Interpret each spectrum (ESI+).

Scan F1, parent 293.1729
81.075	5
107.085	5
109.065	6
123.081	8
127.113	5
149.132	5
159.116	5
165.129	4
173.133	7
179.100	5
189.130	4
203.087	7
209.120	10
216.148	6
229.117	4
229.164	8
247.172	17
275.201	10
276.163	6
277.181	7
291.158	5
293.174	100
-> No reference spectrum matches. No formula scored well. By mass alone: 159.116 C12H15+, 149.132 C11H17+, 123.081 C8H11O+, 109.065 C7H9O+, 107.085 C8H11+. tR 220 s.

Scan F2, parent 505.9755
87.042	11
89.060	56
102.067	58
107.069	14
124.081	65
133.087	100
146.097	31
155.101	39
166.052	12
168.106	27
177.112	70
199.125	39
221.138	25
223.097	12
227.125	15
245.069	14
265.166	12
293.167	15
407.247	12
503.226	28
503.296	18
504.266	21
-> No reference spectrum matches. No formula scored well. By mass alone: 89.060 C4H9O2+. Commonly read as 89.060 (polyethylene glycol unit), though other structures fit. tR 221 s.

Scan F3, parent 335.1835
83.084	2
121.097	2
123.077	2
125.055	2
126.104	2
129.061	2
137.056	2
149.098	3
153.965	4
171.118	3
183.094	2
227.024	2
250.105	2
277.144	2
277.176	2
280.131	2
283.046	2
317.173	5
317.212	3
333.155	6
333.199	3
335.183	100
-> Tentative composition C17H28NaO5+. This scan alone may not settle the call. tR 220 s.

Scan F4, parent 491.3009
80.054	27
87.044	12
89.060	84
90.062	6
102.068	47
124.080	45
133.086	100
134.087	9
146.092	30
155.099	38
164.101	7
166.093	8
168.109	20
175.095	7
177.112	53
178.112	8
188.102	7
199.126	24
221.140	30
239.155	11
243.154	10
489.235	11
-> Tentative composition C28H43O7+. This scan alone may not settle the call. tR 219 s.
Peak formulas, by exact mass: 87.044 C4H7O2+

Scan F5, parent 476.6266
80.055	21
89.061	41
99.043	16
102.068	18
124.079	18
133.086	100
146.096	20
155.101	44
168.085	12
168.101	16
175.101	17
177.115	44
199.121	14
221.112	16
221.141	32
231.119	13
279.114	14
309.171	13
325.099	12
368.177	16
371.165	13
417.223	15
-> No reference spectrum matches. No formula scored well. By mass alone: 146.096 C10H12N+, 133.086 C6H13O3+. Commonly read as 133.086 (polyethylene glycol unit), though other structures fit. tR 219 s.

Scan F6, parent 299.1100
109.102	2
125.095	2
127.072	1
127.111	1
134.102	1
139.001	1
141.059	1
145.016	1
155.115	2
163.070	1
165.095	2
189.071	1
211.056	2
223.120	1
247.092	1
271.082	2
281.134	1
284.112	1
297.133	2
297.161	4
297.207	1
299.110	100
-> Tentative composition C12H20NaO7+. This scan alone may not settle the call. tR 216 s.

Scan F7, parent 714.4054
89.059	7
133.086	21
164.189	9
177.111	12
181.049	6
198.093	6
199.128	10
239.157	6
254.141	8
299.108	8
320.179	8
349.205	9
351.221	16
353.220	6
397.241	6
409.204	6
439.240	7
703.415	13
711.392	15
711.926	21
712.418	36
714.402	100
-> Tentative composition C34H61NNaO13+. Another ion of the same compound would help confirm this. tR 217 s.

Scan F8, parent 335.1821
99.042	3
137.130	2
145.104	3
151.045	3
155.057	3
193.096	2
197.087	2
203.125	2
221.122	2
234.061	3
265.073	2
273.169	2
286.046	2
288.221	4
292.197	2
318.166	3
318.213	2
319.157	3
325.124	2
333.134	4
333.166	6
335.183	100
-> Tentative composition C17H28NaO5+. This scan alone may not settle the call. tR 219 s.

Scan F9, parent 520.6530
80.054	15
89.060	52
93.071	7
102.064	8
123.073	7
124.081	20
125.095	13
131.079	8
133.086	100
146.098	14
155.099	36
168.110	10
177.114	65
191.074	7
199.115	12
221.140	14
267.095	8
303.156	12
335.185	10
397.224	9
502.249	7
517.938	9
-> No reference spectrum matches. No formula scored well. By mass alone: 133.086 C6H13O3+, 89.060 C4H9O2+. Commonly read as 133.086 (polyethylene glycol unit), 89.060 (polyethylene glycol unit), though other structures fit. tR 223 s.

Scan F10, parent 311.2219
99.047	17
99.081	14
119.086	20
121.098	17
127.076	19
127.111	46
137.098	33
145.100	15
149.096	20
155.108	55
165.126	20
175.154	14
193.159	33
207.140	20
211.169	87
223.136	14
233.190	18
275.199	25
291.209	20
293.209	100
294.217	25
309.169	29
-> The ion is C18H31O4+. tR 214 s.

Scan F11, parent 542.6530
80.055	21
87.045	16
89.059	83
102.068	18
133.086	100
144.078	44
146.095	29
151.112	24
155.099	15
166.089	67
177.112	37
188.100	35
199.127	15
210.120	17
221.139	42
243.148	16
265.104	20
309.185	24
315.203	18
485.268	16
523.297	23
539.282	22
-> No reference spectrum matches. No formula scored well. By mass alone: 151.112 C10H15O+, 133.086 C6H13O3+, 89.059 C4H9O2+. Commonly read as 133.086 (polyethylene glycol unit), 89.059 (polyethylene glycol unit), though other structures fit. tR 224 s.

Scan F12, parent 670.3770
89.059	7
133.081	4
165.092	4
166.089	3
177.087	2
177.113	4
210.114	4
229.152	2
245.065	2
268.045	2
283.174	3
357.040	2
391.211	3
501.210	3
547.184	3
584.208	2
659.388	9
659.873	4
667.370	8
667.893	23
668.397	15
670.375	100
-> Tentative composition C32H57NNaO12+. Another ion of the same compound would help confirm this. tR 212 s.

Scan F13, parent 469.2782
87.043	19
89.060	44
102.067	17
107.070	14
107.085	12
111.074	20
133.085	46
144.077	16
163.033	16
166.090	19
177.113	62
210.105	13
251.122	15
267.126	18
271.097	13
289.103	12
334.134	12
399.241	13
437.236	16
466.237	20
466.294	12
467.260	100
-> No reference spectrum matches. No formula scored well. By mass alone: 107.085 C8H11+, 107.070 C4H11O3+. tR 217 s.

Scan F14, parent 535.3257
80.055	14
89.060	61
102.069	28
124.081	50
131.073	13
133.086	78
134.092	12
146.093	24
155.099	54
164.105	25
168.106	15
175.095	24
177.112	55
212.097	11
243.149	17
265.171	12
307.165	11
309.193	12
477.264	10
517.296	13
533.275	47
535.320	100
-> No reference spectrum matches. No formula scored well. By mass alone: 133.086 C6H13O3+, 89.060 C4H9O2+. Commonly read as 133.086 (polyethylene glycol unit), 89.060 (polyethylene glycol unit), though other structures fit. tR 224 s.

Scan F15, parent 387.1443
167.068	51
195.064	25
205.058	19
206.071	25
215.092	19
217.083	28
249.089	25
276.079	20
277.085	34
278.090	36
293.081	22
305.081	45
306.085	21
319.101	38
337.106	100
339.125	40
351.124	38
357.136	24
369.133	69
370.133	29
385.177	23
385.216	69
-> Likely formula C21H22O7 ([M+H]+, ion C21H23O7+). tR 213 s.

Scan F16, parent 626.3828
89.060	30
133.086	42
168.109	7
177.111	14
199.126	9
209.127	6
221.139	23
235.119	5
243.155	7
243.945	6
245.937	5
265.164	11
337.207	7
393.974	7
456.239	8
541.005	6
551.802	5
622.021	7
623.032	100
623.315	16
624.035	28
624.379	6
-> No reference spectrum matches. No formula scored well. By mass alone: 133.086 C6H13O3+, 89.060 C4H9O2+. Commonly read as 133.086 (polyethylene glycol unit), 89.060 (polyethylene glycol unit), though other structures fit. tR 212 s.

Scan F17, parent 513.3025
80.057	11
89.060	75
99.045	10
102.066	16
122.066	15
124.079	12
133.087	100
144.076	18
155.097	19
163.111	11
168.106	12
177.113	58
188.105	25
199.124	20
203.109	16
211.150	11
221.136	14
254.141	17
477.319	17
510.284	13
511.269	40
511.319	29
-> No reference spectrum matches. No formula scored well. By mass alone: 144.076 C5H10N3O2+, 102.066 C3H8N3O+, 89.060 C4H9O2+. Commonly read as 89.060 (polyethylene glycol unit), though other structures fit. tR 221 s.

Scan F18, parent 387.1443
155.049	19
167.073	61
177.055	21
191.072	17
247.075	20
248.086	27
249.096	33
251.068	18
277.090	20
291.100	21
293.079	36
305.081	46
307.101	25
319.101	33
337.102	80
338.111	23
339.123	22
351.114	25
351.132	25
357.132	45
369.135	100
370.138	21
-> Likely formula C21H22O7 ([M+H]+, ion C21H23O7+). tR 213 s.

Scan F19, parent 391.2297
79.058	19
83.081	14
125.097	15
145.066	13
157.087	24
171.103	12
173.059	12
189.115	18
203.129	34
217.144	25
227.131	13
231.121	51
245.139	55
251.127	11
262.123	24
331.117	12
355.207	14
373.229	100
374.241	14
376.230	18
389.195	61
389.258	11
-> Tentative composition C20H33F2O5+. This scan alone may not settle the call. tR 225 s.

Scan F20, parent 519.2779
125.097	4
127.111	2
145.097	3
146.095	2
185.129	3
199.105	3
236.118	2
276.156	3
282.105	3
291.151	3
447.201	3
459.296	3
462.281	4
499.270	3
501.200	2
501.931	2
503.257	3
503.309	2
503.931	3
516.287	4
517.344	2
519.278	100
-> The ion is C23H44NaO11+. Another ion of the same compound would help confirm this. tR 218 s.

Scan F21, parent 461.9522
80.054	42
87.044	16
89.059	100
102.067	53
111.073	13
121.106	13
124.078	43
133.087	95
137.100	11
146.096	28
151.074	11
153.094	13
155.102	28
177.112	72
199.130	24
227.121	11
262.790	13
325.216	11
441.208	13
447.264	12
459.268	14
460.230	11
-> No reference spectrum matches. No formula scored well. By mass alone: 146.096 C10H12N+, 89.059 C4H9O2+, 87.044 C4H7O2+. Commonly read as 89.059 (polyethylene glycol unit), though other structures fit. tR 217 s.

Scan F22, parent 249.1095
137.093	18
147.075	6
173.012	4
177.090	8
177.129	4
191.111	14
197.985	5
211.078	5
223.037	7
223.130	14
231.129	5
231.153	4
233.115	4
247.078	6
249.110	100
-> Tentative composition C12H18NaO4+. This scan alone may not settle the call. tR 212 s.
